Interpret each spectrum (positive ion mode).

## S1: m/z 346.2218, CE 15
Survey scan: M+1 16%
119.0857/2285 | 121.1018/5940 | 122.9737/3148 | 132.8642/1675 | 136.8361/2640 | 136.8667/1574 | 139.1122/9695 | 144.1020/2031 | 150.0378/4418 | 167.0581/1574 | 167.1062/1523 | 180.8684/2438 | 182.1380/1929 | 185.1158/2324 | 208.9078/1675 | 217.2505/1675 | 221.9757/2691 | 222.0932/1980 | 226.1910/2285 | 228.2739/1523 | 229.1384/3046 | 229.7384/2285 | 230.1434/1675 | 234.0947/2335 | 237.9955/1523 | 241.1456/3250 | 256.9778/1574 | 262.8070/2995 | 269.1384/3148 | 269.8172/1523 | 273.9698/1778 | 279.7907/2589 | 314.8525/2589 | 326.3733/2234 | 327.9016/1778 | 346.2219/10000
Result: Ion formula probably C17H32NO6+. This spectrum alone may not be enough to confirm it. Retention time: 213 s.

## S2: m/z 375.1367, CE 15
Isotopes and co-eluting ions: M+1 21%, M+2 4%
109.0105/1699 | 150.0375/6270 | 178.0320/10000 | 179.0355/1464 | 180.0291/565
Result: Likely formula C19H22N2O4S ([M+H]+, ion C19H23N2O4S+). Retention time: 216 s.
Peaks:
  109.0105: C6H5S+
  150.0375: C8H8NS+
  178.0320: C9H8NOS+
  180.0291: C8H6NO4+

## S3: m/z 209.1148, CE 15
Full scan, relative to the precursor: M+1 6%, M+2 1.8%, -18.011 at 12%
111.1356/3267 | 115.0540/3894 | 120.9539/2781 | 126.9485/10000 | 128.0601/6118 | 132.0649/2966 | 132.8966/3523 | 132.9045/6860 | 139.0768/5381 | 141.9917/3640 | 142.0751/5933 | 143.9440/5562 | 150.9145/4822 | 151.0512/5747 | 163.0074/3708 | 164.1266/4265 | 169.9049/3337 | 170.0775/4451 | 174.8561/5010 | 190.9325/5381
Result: Composition C10H18NaO3+; not identified further. Possibly formed in the source. Some main peaks are unassigned, so the spectrum may be mixed. Retention time: 212 s.

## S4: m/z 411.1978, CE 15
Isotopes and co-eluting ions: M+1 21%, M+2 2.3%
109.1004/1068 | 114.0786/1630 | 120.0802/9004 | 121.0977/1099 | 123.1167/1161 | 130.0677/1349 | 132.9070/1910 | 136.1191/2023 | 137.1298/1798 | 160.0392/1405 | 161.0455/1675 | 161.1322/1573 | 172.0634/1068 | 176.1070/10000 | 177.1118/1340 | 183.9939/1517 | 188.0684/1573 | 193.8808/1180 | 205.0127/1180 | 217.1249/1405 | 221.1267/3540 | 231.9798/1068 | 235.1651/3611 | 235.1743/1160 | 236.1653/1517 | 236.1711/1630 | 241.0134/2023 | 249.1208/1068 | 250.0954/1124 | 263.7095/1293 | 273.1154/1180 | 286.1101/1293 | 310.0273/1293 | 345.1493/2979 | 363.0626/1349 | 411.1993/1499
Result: Losses from the precursor: C6H8O6 to 235.1651. Fragments with one fitting formula: 123.1167 C9H15+. Formula: undetermined. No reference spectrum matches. Retention time: 215 s.

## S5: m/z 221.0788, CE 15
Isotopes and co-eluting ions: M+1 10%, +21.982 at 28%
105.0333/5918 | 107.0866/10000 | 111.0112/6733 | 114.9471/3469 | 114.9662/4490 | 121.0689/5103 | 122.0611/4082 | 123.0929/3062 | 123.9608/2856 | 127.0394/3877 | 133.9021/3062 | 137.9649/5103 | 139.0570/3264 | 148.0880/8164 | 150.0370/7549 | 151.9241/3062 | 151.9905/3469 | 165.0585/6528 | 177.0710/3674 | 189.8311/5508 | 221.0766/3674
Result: Ion formula probably C10H14NaO4+. Another ion of the same compound would help confirm this. Some main peaks are unassigned, so the spectrum may be mixed. Retention time: 214 s.

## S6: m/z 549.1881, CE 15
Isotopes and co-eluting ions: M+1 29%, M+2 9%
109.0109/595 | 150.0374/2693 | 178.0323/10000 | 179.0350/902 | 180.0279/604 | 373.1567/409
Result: Formula: undetermined. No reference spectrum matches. Retention time: 225 s.

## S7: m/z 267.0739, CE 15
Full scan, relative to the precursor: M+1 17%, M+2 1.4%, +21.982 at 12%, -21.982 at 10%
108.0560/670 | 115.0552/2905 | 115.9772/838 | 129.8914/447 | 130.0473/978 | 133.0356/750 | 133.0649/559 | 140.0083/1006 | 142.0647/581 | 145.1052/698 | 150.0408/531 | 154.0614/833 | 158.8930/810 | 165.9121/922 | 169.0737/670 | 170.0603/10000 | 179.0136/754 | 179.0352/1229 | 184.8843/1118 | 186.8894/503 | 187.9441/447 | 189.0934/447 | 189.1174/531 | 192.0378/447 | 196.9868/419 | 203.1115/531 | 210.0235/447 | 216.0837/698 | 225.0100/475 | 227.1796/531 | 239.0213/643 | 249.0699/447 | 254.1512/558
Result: Likely Indolyl-3-acryloylglycine, O=C(O)CNC(=O)C=Cc1c[nH]c2ccccc12 (C13H12N2O3, [M+Na]+). Retention time: 222 s.
Peaks:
  115.0552: C9H7+
  133.0649: C9H9O+
  142.0647: C10H8N+ (piece *C=Cc1c[nH]c2ccccc12)
  154.0614: C9H9NNa+
  169.0737: C9H10N2Na+
  170.0603: C11H8NO+ (piece *C(=O)C=Cc1c[nH]c2ccccc12)
Candidates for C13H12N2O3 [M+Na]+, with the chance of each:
  Indolyl-3-acryloylglycine, O=C(O)CNC(=O)C=Cc1c[nH]c2ccccc12 71%
  something else 29%

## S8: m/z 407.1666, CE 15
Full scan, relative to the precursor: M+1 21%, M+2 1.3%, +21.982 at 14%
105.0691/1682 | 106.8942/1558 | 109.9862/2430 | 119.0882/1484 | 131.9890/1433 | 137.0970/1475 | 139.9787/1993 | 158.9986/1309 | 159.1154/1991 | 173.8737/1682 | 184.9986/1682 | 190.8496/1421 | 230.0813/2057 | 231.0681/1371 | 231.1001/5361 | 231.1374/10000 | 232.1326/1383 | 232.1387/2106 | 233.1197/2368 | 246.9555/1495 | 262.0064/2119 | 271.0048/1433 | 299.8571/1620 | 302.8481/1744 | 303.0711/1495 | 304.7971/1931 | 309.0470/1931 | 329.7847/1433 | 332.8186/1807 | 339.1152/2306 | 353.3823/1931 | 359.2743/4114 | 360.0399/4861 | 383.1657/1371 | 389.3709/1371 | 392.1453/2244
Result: Ion formula probably C19H28NaO8+. This spectrum alone may not be enough to confirm it. Some main peaks are unassigned, so the spectrum may be mixed. Retention time: 225 s.

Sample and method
Mass spectrometer: Waters SYNAPT G2-S
